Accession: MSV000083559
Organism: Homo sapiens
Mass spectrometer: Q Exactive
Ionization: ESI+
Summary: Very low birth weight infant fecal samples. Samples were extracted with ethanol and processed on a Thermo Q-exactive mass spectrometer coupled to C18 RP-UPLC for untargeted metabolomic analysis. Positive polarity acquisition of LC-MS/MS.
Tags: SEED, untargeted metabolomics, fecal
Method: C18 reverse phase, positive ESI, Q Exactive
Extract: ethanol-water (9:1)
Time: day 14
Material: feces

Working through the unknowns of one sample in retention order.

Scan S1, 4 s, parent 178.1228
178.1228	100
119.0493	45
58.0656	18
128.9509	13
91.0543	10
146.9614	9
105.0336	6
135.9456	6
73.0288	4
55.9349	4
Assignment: [M]+ of C11H16NO; a weak lead is trimethyl(phenacyl)azanium, C[N+](C)(C)CC(=O)c1ccccc1 or something close to it.
Assigned peaks: 58.0656 C3H8N+ (C8H8O lost) | 91.0543 C7H7+ (C4H9NO lost) | 105.0336 C7H5O+ (C4H11N lost) | 119.0493 C8H7O+ (C3H9N lost) | 178.1228 C11H16NO+ precursor
Ranked candidates for C11H16NO [M]+: 26% trimethyl(phenacyl)azanium, C[N+](C)(C)CC(=O)c1ccccc1 | 74% none of these

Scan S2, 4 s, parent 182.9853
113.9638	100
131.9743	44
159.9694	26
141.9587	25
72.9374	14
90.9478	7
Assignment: Reads as inorganic or metal-containing ion.

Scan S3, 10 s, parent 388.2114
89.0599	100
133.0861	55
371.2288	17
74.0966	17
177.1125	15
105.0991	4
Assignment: Best ion formula, uncertain: C22H30NO5+.

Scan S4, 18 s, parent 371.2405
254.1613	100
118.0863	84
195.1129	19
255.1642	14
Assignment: By mass alone: 118.0863 C5H12NO2+. No confident formula. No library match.

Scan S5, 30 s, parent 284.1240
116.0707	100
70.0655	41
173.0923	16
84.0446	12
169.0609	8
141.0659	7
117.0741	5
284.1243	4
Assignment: [M+H]+ of C12H17N3O5; a weak lead is O=C1CCC(C(=O)NCC(=O)N2CCCC2C(=O)O)N1 or something close to it.
Assigned peaks: 70.0655 C4H8N+ | 84.0446 C4H6NO+ | 116.0707 C5H10NO2+ (C7H8N2O3 lost) | 141.0659 C6H9N2O2+ (C6H9NO3 lost) | 169.0609 C7H9N2O3+ (C5H9NO2 lost) | 173.0923 C7H13N2O3+ (C5H5NO2 lost) | 284.1243 C12H18N3O5+ precursor
Ranked candidates for C12H17N3O5 [M+H]+: 63% O=C1CCC(C(=O)NCC(=O)N2CCCC2C(=O)O)N1 | 5% Cyclopetide 2, O=C(O)CCC1N=C(O)C2CCCN2C(=O)CN=C1O | 32% none of these

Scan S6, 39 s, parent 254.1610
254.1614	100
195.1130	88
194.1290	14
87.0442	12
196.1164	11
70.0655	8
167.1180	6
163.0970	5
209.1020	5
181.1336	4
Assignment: [M+H]+ of C11H19N5O2; a weak lead is Verpacamide A, NC(N)=NCCCC1NC(=O)C2CCCN2C1=O or something close to it.
Assigned peaks: 70.0655 C4H8N+ (C7H12N4O2 lost) | 87.0442 C4H7O2+ (C7H13N5 lost) | 163.0970 C8H11N4+ (C3H9NO2 lost) | 167.1180 C9H15N2O+ (C2H5N3O lost) | 181.1336 C10H17N2O+ (CH3N3O lost) | 194.1290 C10H16N3O+ (CH4N2O lost) | 195.1130 C10H15N2O2+ (CH5N3 lost) | 254.1614 C11H20N5O2+ precursor
Ranked candidates for C11H19N5O2 [M+H]+: 57% Verpacamide A, NC(N)=NCCCC1NC(=O)C2CCCN2C1=O | 43% none of these

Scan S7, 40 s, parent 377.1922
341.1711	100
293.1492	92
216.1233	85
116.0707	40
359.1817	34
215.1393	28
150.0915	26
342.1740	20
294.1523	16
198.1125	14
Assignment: Likely formula C16H28N2O8 ([M+H]+, ion C16H29N2O8+).
Assigned peaks: 116.0707 C5H10NO2+ | 150.0915 C9H12NO+ | 198.1125 C10H16NO3+ (C6H13NO5 lost) | 215.1393 C10H19N2O3+ (C6H10O5 lost) | 216.1233 C10H18NO4+ (C6H11NO4 lost) | 293.1492 C15H21N2O4+ (CH8O4 lost) | 341.1711 C16H25N2O6+ (2 H2O lost) | 359.1817 C16H27N2O7+ (H2O lost)
Ranked candidates for C16H28N2O8 [M+H]+: 9% CC(C)C(NCC(=O)C(O)C(O)C(O)CO)C(=O)N1CCCC1C(=O)O (in silico) | 5% CC(C)C(NCC1(O)OC(CO)C(O)C1O)C(=O)N1CCCC1C(=O)O (in silico) | 86% none of these

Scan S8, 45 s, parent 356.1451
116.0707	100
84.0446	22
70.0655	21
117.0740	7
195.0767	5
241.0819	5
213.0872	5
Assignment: Likely formula C15H21N3O7 ([M+H]+, ion C15H22N3O7+).
Assigned peaks: 70.0655 C4H8N+ | 84.0446 C4H6NO+ | 116.0707 C5H10NO2+ | 195.0767 C9H11N2O3+ (C6H11NO4 lost) | 213.0872 C9H13N2O4+ (C6H9NO3 lost) | 241.0819 C10H13N2O5+ (C5H9NO2 lost)
Ranked candidates: 18% Glu-Glu-Pro, NC(CCC(=O)O)C(=O)NC(CCC(=O)O)C(=O)N1CCCC1C(=O)O as [M+H-H2O]+ | 13% O=C(O)CCC(NC(=O)C1CCC(=O)N1)C(=O)N1CCCC1C(=O)O as [M+H]+ (in silico) | 69% none of these

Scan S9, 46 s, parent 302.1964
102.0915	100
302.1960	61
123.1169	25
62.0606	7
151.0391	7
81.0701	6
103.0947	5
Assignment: [M+H]+ of C15H27NO5; best candidate, uncertain: CC1(C)CC(OC(=O)CCC(=O)O)CC(C)(C)N1CCO.
Assigned peaks: 62.0606 C2H8NO+ | 81.0701 C6H9+ | 102.0915 C5H12NO+ | 123.1169 C9H15+ (C6H13NO5 lost) | 151.0391 C8H7O3+ (C7H21NO2 lost) | 302.1960 C15H28NO5+ precursor
Ranked candidates for C15H27NO5 [M+H]+: 65% CC1(C)CC(OC(=O)CCC(=O)O)CC(C)(C)N1CCO | 5% CC1(C)CC(O)CC(C)(C)N1CCOC(=O)CCC(=O)O | 4% CCON1C(C)(C)CC(OC(=O)CCC(=O)O)CC1(C)C | 3% CC(O)N1C(C)(C)CC(OC(=O)CCC(=O)O)CC1(C)C | 23% none of these

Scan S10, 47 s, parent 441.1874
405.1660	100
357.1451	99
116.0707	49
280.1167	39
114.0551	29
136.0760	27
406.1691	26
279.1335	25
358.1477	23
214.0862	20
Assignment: Likely formula C20H28N2O9 ([M+H]+, ion C20H29N2O9+).
Assigned peaks: 114.0551 C5H8NO2+ | 116.0707 C5H10NO2+ | 136.0760 C8H10NO+ | 214.0862 C13H12NO2+ | 279.1335 C14H19N2O4+ (C6H10O5 lost) | 280.1167 C14H18NO5+ (C6H11NO4 lost) | 357.1451 C19H21N2O5+ (CH8O4 lost) | 405.1660 C20H25N2O7+ (2 H2O lost)
Ranked candidates for C20H28N2O9 [M+H]+: 9% O=C(CNC(Cc1ccc(O)cc1)C(=O)N1CCCC1C(=O)O)C(O)C(O)C(O)CO (in silico) | 5% O=C(O)C1CCCN1C(=O)C(Cc1ccc(O)cc1)NCC1(O)OC(CO)C(O)C1O (in silico) | 86% none of these

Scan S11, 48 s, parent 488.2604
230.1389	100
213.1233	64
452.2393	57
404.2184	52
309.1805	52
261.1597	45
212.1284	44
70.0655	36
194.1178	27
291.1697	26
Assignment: Likely formula C22H37N3O9 ([M+H]+, ion C22H38N3O9+).
Assigned peaks: 70.0655 C4H8N+ | 194.1178 C11H16NO2+ | 212.1284 C11H18NO3+ | 213.1233 C10H17N2O3+ | 230.1389 C11H20NO4+ | 261.1597 C15H21N2O2+ | 291.1697 C16H23N2O3+ (C6H15NO6 lost) | 309.1805 C16H25N2O4+ (C6H13NO5 lost) | 404.2184 C21H30N3O5+ (CH8O4 lost) | 452.2393 C22H34N3O7+ (2 H2O lost)
Ranked candidates for C22H37N3O9 [M+H]+: 9% CC(C)CC(NCC(=O)C(O)C(O)C(O)CO)C(=O)N1CCCC1C(=O)N1CCCC1C(=O)O (in silico) | 5% CCC(C)C(NCC(=O)C(O)C(O)C(O)CO)C(=O)N1CCCC1C(=O)N1CCCC1C(=O)O (in silico) | 86% none of these

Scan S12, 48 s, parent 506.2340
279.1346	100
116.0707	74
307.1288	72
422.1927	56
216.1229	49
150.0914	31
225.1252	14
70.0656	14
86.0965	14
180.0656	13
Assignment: By mass alone: 116.0707 C5H10NO2+, 86.0965 C5H12N+, 70.0656 C4H8N+. No confident formula. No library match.

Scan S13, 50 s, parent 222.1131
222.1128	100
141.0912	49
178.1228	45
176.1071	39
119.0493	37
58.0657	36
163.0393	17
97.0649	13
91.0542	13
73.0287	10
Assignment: Likely formula C12H15NO3 ([M+H]+, ion C12H16NO3+).
Assigned peaks: 58.0657 C3H8N+ (C9H8O3 lost) | 73.0287 C3H5O2+ (C9H11NO lost) | 91.0542 C7H7+ (C5H9NO3 lost) | 97.0649 C6H9O+ (C6H7NO2 lost) | 119.0493 C8H7O+ (C4H9NO2 lost) | 141.0912 C8H13O2+ (C4H3NO lost) | 163.0393 C9H7O3+ (C3H9N lost) | 176.1071 C11H14NO+ (CH2O2 lost) | 178.1228 C11H16NO+ (CO2 lost) | 222.1128 C12H16NO3+ precursor

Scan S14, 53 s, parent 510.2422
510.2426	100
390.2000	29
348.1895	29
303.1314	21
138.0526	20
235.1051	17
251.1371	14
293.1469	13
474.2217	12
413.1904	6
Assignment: Likely formula C22H37N3O9 ([M+Na]+, ion C22H37N3NaO9+).
Assigned peaks: 138.0526 C5H9NNaO2+ | 235.1051 C10H16N2NaO3+ | 251.1371 C11H20N2NaO3+ | 293.1469 C13H22N2NaO4+ | 303.1314 C14H20N2NaO4+ | 348.1895 C16H27N3NaO4+ (C6H10O5 lost) | 390.2000 C18H29N3NaO5+ (C4H8O4 lost) | 510.2426 C22H37N3NaO9+ precursor
Ranked candidates for C22H37N3O9 [M+Na]+: 12% CC(C)CC(NCC(=O)C(O)C(O)C(O)CO)C(=O)N1CCCC1C(=O)N1CCCC1C(=O)O (in silico) | 6% CCC(C)C(NCC(=O)C(O)C(O)C(O)CO)C(=O)N1CCCC1C(=O)N1CCCC1C(=O)O (in silico) | 82% none of these

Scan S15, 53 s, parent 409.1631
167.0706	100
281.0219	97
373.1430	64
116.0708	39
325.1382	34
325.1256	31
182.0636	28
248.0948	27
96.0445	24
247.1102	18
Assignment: Best ion formula, uncertain: C19H25N2O8+. This scan alone may not settle the call.

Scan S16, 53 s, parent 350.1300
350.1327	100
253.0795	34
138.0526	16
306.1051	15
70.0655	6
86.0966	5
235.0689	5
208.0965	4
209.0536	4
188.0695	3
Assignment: By mass alone: 86.0966 C5H12N+, 70.0655 C4H8N+. Possible markers: 86.0966 (leucine or isoleucine immonium), 70.0655 (proline immonium). No confident formula. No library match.

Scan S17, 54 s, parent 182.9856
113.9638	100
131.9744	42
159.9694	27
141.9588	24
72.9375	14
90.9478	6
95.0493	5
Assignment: Reads as inorganic or metal-containing ion.

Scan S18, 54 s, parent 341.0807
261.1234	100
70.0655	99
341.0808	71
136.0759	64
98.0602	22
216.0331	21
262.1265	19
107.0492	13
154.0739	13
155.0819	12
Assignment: Likely cyclo(Pro-sTyr), O=C1NC(Cc2ccc(OS(=O)(=O)O)cc2)C(=O)N2CCCC12 or a close isomer (C14H16N2O6S, [M+H]+).
Assigned peaks: 70.0655 C4H8N+ | 98.0602 C5H8NO+ | 107.0492 C7H7O+ | 136.0759 C8H10NO+ | 154.0739 C7H10N2O2+• | 155.0819 C7H11N2O2+ (C7H6O4S lost) | 216.0331 C8H10NO4S+ (C6H7NO2 lost) | 261.1234 C14H17N2O3+ (SO3 lost) | 341.0808 C14H17N2O6S+ precursor
Ranked candidates for C14H16N2O6S [M+H]+: 74% cyclo(Pro-sTyr), O=C1NC(Cc2ccc(OS(=O)(=O)O)cc2)C(=O)N2CCCC12 | 26% none of these

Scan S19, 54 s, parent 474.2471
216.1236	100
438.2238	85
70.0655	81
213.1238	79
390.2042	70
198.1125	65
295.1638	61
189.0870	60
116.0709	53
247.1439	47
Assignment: By mass alone: 116.0709 C5H10NO2+, 70.0655 C4H8N+. Possible markers: 70.0655 (proline immonium). No confident formula. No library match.

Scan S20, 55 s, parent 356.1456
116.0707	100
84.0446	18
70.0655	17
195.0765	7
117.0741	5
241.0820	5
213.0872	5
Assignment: Likely formula C15H21N3O7 ([M+H]+, ion C15H22N3O7+).
Assigned peaks: 70.0655 C4H8N+ | 84.0446 C4H6NO+ | 116.0707 C5H10NO2+ | 195.0765 C9H11N2O3+ (C6H11NO4 lost) | 213.0872 C9H13N2O4+ (C6H9NO3 lost) | 241.0820 C10H13N2O5+ (C5H9NO2 lost)
Ranked candidates: 18% Glu-Glu-Pro, NC(CCC(=O)O)C(=O)NC(CCC(=O)O)C(=O)N1CCCC1C(=O)O as [M+H-H2O]+ | 13% O=C(O)CCC(NC(=O)C1CCC(=O)N1)C(=O)N1CCCC1C(=O)O as [M+H]+ (in silico) | 69% none of these

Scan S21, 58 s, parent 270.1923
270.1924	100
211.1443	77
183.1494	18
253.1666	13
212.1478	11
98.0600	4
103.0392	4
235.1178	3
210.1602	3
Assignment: [M+H]+ of C12H23N5O2; a weak lead is cyclo(L-Leu-Arg), CC(C)CC1NC(=O)C(CCCNC(=N)N)NC1=O or something close to it. Likely class: Carboxylic acids and derivatives.
Assigned peaks: 98.0600 C5H8NO+ (C7H16N4O lost) | 183.1494 C10H19N2O+ (C2H5N3O lost) | 210.1602 C11H20N3O+ (CH4N2O lost) | 211.1443 C11H19N2O2+ (CH5N3 lost) | 253.1666 C12H21N4O2+ (NH3 lost) | 270.1924 C12H24N5O2+ precursor
Ranked candidates for C12H23N5O2 [M+H]+: 36% cyclo(L-Leu-Arg), CC(C)CC1NC(=O)C(CCCNC(=N)N)NC1=O | 8% CCC(C)C1NC(=O)C(CCCNC(=N)N)NC1=O (in silico) | 56% none of these

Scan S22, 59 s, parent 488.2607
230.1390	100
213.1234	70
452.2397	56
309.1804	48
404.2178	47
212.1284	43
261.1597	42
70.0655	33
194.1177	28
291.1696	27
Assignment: Likely formula C22H37N3O9 ([M+H]+, ion C22H38N3O9+).
Assigned peaks: 70.0655 C4H8N+ | 194.1177 C11H16NO2+ | 212.1284 C11H18NO3+ | 213.1234 C10H17N2O3+ | 230.1390 C11H20NO4+ | 261.1597 C15H21N2O2+ | 291.1696 C16H23N2O3+ (C6H15NO6 lost) | 309.1804 C16H25N2O4+ (C6H13NO5 lost) | 404.2178 C21H30N3O5+ (CH8O4 lost) | 452.2397 C22H34N3O7+ (2 H2O lost)
Ranked candidates for C22H37N3O9 [M+H]+: 9% CC(C)CC(NCC(=O)C(O)C(O)C(O)CO)C(=O)N1CCCC1C(=O)N1CCCC1C(=O)O (in silico) | 5% CCC(C)C(NCC(=O)C(O)C(O)C(O)CO)C(=O)N1CCCC1C(=O)N1CCCC1C(=O)O (in silico) | 86% none of these

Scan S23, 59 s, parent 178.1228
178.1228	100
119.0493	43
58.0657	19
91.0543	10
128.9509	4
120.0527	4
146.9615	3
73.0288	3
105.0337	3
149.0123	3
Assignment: Likely formula C11H16NO ([M]+, ion C11H16NO+).
Assigned peaks: 58.0657 C3H8N+ (C8H8O lost) | 91.0543 C7H7+ (C4H9NO lost) | 105.0337 C7H5O+ (C4H11N lost) | 119.0493 C8H7O+ (C3H9N lost) | 178.1228 C11H16NO+ precursor
Ranked candidates for C11H16NO [M]+: 52% trimethyl(phenacyl)azanium, C[N+](C)(C)CC(=O)c1ccccc1 | 48% none of these

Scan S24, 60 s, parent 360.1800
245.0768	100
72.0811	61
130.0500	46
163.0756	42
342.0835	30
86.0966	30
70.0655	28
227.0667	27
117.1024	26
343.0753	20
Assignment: Best ion formula, uncertain: C20H26NO5+. This scan alone may not settle the call. Some main peaks are unassigned, so the spectrum may be mixed.

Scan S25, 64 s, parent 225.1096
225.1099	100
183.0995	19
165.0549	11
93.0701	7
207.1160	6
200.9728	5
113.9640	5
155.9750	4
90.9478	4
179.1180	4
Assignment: Precursor loses C2H2O to 183.0995. No confident formula. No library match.

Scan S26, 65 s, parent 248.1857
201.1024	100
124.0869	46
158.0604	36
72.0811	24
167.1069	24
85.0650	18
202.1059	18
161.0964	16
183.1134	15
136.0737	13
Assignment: The ion is C12H26NO4+. This scan alone may not settle the call.

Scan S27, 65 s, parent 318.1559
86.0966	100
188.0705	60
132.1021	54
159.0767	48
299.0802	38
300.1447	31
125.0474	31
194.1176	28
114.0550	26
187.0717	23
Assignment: Best ion formula, uncertain: C14H24NO7+. This ion alone may not settle the call.
Assigned peaks: 86.0966 C5H12N+ | 114.0550 C5H8NO2+ | 125.0474 C6H7NO2+• | 132.1021 C6H14NO2+ (C8H10O5 lost) | 188.0705 C11H10NO2+ (C3H14O5 lost) | 194.1176 C11H16NO2+ (C3H8O5 lost) | 300.1447 C14H22NO6+ (H2O lost)

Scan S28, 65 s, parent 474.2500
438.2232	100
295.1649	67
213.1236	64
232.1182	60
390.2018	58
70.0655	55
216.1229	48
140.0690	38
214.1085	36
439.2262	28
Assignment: By mass alone: 70.0655 C4H8N+. Possible markers: 70.0655 (proline immonium). No confident formula. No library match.

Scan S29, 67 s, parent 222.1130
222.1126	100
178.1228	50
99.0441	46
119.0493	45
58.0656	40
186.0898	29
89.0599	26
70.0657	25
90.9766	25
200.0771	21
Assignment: Likely formula C12H15NO3 ([M+H]+, ion C12H16NO3+).
Assigned peaks: 58.0656 C3H8N+ (C9H8O3 lost) | 70.0657 C4H8N+ (C8H8O3 lost) | 99.0441 C5H7O2+ (C7H9NO lost) | 119.0493 C8H7O+ (C4H9NO2 lost) | 178.1228 C11H16NO+ (CO2 lost) | 222.1126 C12H16NO3+ precursor

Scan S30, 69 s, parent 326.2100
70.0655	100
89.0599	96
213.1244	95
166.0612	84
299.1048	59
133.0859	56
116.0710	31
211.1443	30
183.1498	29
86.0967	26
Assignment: Likely formula C16H27N3O4 ([M+H]+, ion C16H28N3O4+).
Assigned peaks: 70.0655 C4H8N+ | 86.0967 C5H12N+ | 116.0710 C5H10NO2+ | 166.0612 C7H8N3O2+ (C9H20O2 lost) | 183.1498 C10H19N2O+ (C6H9NO3 lost) | 211.1443 C11H19N2O2+ (C5H9NO2 lost) | 213.1244 C10H17N2O3+ (C6H11NO lost)
Ranked candidates for C16H27N3O4 [M+H]+: 17% Ile-Pro-Pro, CCC(C)C(N)C(=O)N1CCCC1C(=O)N1CCCC1C(=O)O | 11% Leu-Pro-Pro, CC(C)CC(N)C(=O)N1CCCC1C(=O)N1CCCC1C(=O)O | 72% none of these

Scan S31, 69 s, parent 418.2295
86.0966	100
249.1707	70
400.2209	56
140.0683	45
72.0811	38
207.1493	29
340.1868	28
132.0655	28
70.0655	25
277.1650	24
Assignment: Best ion formula, uncertain: C16H36NO11+. This ion alone may not settle the call.
Assigned peaks: 249.1707 C12H25O5+ (C4H11NO6 lost) | 277.1650 C13H25O6+ (C3H11NO5 lost)

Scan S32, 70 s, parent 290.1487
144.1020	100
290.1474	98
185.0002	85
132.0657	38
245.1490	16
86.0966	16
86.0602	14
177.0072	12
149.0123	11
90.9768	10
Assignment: By mass alone: 132.0657 C5H10NO3+, 86.0966 C5H12N+, 86.0602 C4H8NO+. Possible markers: 86.0966 (leucine or isoleucine immonium). No confident formula. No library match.

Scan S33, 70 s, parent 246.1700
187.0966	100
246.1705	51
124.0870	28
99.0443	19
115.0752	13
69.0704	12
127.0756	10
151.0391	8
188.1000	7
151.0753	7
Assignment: Likely formula C12H24NO4 ([M]+, ion C12H24NO4+).
Assigned peaks: 69.0704 C5H9+ (C7H15NO4 lost) | 99.0443 C5H7O2+ (C7H17NO2 lost) | 115.0752 C6H11O2+ (C6H13NO2 lost) | 127.0756 C7H11O2+ (C5H13NO2 lost) | 151.0753 C9H11O2+ (C3H13NO2 lost) | 187.0966 C9H15O4+ (C3H9N lost) | 246.1705 C12H24NO4+ precursor
Ranked candidates for C12H24NO4 [M]+: 12% 2-(6-carboxyhexanoyloxy)ethyl-trimethylazanium, C[N+](C)(C)CCOC(=O)CCCCCC(=O)O (in silico) | 88% none of these

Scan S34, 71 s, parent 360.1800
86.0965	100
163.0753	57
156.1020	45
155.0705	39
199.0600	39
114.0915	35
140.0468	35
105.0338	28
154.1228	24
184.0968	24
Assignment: Best ion formula, uncertain: C20H26NO5+.
Assigned peaks: 86.0965 C5H12N+ | 105.0338 C7H5O+ | 114.0915 C6H12NO+ | 140.0468 C7H8O3+• | 154.1228 C9H16NO+ | 155.0705 C8H11O3+ | 156.1020 C8H14NO2+ | 163.0753 C10H11O2+ (C10H15NO3 lost) | 184.0968 C9H14NO3+ (C11H12O2 lost) | 199.0600 C9H11O5+ (C11H15N lost)
